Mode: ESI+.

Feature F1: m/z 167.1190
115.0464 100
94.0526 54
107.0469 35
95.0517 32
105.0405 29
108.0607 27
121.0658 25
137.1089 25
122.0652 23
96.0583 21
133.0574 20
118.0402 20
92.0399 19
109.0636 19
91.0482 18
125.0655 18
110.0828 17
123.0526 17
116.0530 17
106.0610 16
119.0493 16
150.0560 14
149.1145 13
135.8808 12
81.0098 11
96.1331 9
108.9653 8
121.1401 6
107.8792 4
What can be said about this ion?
Ion formula probably C9H15N2O+. This scan alone may not settle the call. Some main peaks are unassigned, so the spectrum may be mixed. Retention time: 434 s.

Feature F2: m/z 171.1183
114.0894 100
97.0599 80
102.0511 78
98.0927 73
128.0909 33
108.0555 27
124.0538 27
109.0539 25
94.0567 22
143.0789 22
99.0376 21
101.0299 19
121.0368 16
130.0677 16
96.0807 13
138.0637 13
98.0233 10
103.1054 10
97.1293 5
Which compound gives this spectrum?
Unassigned. Retention time: 303 s.

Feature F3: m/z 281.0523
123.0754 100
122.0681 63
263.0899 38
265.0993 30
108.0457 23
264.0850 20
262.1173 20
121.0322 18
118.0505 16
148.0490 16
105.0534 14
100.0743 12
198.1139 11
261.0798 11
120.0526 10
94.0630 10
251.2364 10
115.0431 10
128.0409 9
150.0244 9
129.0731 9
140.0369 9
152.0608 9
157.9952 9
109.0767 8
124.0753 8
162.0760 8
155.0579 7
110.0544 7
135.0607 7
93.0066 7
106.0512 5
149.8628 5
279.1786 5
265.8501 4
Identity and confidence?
Fragments with one fitting formula: 118.0505 C4H8NO3+, 109.0767 C6H9N2+, 108.0457 C6H6NO+. Retention time: 350 s.

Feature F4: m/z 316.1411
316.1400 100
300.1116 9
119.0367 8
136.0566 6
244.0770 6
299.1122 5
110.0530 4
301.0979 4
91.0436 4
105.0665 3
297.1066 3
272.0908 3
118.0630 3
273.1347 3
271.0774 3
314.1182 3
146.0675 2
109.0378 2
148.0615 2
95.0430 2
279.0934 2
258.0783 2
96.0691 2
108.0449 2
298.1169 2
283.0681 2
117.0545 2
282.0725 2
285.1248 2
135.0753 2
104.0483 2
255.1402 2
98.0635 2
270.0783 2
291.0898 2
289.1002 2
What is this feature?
Ion C15H18N5O3+, likely [M+H]+ of C15H17N5O3; structure open. Retention time: 309 s.

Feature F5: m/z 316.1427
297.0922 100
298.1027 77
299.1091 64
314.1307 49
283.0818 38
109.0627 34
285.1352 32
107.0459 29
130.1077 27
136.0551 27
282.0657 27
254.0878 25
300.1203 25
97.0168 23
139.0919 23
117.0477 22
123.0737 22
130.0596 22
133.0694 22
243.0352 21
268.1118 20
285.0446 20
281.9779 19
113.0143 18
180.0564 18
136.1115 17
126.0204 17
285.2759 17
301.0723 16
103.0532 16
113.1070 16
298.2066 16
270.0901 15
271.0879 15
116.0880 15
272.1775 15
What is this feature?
Ion formula probably C15H18N5O3+. This scan alone may not settle the call. Retention time: 299 s.

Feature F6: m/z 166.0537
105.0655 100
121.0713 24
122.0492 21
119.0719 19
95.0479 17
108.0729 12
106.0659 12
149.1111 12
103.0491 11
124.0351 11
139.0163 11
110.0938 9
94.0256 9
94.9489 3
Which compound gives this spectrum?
Unassigned. Retention time: 330 s.

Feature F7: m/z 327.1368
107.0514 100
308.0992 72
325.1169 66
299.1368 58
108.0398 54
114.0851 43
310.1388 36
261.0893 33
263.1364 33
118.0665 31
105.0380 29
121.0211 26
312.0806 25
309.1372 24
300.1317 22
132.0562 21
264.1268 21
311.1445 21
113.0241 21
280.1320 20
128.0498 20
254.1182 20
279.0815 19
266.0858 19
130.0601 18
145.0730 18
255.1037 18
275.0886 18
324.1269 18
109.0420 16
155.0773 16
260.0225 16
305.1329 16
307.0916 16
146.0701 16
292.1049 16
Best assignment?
Fragments with one fitting formula: 128.0498 C9H6N+, 118.0665 C8H8N+, 113.0241 C5H5O3+. Retention time: 339 s.

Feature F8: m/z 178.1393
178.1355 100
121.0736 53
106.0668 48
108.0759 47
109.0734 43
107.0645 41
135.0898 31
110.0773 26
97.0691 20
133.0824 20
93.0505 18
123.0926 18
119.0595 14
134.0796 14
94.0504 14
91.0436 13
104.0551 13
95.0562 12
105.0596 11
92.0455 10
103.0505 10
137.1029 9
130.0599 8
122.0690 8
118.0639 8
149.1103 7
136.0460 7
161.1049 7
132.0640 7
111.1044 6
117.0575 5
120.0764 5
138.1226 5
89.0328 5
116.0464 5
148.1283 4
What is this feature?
Precursor loses C2H7N to 133.0824, C5H8 to 110.0773. Retention time: 288 s.

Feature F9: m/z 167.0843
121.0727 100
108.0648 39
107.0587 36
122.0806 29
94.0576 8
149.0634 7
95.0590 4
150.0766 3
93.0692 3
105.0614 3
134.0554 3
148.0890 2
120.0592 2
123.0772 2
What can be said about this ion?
No annotation. Retention time: 348 s.

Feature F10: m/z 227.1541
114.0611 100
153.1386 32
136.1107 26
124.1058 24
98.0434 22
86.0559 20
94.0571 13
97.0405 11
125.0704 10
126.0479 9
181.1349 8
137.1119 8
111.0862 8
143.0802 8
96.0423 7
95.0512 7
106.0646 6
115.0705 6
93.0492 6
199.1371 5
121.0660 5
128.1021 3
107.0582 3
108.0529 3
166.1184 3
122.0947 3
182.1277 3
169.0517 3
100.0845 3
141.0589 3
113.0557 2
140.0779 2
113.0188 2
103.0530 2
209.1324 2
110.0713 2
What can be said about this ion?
No annotation. Retention time: 383 s.

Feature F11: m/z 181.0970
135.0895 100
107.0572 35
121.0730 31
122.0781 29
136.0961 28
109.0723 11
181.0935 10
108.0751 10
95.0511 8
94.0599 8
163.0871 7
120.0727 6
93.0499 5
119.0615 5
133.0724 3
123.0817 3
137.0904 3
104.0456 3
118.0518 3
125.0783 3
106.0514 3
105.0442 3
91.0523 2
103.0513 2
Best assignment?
Composition C9H13N2O2+; not identified further. This scan alone may not settle the call. Some main peaks are unassigned, so the spectrum may be mixed. Retention time: 410 s.

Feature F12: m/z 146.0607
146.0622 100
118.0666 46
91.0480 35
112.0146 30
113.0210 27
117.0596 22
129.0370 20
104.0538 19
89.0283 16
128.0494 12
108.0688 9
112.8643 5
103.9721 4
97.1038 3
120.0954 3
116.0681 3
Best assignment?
Precursor loses H2O to 128.0494, CO to 118.0666. Fragments with one fitting formula: 128.0494 C9H6N+, 118.0666 C8H8N+. Retention time: 309 s.

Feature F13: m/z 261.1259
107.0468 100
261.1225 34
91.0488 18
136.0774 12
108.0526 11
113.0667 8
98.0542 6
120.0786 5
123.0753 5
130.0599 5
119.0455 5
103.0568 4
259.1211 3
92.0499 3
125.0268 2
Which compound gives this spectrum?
Ion formula probably C14H17N2O3+. This scan alone may not settle the call. Some main peaks are unassigned, so the spectrum may be mixed. Retention time: 321 s.

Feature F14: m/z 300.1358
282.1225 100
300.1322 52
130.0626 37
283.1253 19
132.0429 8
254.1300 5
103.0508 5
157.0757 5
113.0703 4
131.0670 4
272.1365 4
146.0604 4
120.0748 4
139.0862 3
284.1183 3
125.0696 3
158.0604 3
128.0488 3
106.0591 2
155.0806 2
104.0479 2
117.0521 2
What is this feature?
Ion C16H18N3O3+, likely [M+H]+ of C16H17N3O3; structure open. Retention time: 449 s.
Peaks:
103.0508 C3H7N2O2+
113.0703 C5H9N2O+
157.0757 C10H9N2+
254.1300 C15H16N3O+ loss of CH2O2
282.1225 C16H16N3O2+ loss of H2O
300.1322 C16H18N3O3+ (precursor)
Ranked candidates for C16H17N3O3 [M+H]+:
O=C1C2CC3(O)c4ccccc4NC3N2C(=O)C2CCCN12 0.22
O=C1NC(CC23OC2Nc2ccccc23)C(=O)N2CCCC12 (in silico) 0.06
CC12CCC(=O)N1C(Cc1c[nH]c3ccccc13)C(=O)N2O 0.04
not listed 0.68

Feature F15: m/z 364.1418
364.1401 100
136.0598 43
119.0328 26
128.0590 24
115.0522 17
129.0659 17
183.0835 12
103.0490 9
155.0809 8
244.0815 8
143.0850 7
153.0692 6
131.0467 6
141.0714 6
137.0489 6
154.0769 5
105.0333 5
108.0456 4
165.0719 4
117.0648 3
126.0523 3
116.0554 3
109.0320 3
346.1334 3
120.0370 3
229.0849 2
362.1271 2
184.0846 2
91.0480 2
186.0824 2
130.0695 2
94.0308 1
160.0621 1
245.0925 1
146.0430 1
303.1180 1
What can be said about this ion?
Fragments with one fitting formula: 141.0714 C11H9+, 117.0648 C4H9N2O2+, 108.0456 C6H6NO+. Retention time: 419 s.

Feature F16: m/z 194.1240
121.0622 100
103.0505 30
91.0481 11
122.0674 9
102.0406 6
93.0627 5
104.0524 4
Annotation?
Unknown. Retention time: 464 s.

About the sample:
Source: Niallia circulans
Instrument: micrOTOF-Q II
Preparation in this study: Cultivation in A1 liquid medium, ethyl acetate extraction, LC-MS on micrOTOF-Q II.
Sample: material: culture extract; extract: ethyl acetate; medium: A1 liquid medium
Dataset: Dataset Creation from GNPS Molcular Networking - LOTE03
